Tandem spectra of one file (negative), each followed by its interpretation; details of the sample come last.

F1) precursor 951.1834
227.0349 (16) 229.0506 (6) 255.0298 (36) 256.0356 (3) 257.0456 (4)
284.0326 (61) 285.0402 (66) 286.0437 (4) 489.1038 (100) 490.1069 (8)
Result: Ion formula C44H39O24-; adduct and structure open. Energy setting: 27.5.

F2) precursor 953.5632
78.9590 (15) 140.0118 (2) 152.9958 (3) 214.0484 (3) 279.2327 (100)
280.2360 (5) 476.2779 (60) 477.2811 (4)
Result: Tentative composition C46H87N2O14P2-. Energy setting: 27.5.

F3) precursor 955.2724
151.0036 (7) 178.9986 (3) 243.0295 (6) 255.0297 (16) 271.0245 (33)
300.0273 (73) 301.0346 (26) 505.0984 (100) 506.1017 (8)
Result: Tentative composition C42H51O25-. Energy setting: 27.5.

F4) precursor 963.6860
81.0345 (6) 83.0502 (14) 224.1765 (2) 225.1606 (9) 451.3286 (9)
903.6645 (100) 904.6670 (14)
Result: Tentative composition C50H91N8O10-. Energy setting: 27.5.

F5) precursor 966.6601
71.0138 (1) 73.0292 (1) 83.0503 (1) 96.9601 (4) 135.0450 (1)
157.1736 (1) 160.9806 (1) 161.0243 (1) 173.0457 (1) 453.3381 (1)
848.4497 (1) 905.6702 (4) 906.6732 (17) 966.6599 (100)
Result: By mass alone: 83.0503 C5H7O-, 71.0138 C3H3O2-. Energy setting: 27.5.

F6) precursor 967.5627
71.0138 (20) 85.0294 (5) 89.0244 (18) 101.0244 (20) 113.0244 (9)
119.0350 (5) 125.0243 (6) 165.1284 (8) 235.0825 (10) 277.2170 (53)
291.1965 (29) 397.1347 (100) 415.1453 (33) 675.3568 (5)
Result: By mass alone: 113.0244 C5H5O3-, 101.0244 C4H5O3-, 89.0244 C3H5O3-, 71.0138 C3H3O2-. Energy setting: 27.5.

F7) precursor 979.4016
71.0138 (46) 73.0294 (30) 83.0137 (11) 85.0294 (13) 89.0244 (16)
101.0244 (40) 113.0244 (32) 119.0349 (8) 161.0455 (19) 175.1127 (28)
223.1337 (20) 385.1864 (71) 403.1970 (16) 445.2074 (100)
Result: Tentative composition C44H67O24-. Energy setting: 27.5.
Fragment ions: 175.1127: C12H15O-; 161.0455: C6H9O5-; 119.0349: C4H7O4-; 113.0244: C5H5O3-; 101.0244: C4H5O3-; 89.0244: C3H5O3-; 85.0294: C4H5O2-; 83.0137: C4H3O2-; 73.0294: C3H5O2-; 71.0138: C3H3O2-

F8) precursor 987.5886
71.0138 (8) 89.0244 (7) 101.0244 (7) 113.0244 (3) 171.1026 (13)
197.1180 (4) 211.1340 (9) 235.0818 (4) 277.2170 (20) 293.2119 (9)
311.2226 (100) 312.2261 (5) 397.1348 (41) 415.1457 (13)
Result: By mass alone: 101.0244 C4H5O3-, 89.0244 C3H5O3-, 71.0138 C3H3O2-. Energy setting: 27.5.

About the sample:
Study organism: Canna indica
Mass spectrometer: Q Exactive
Title: Reference metabolome of Canna indica, several tissues, redundant spectra removed
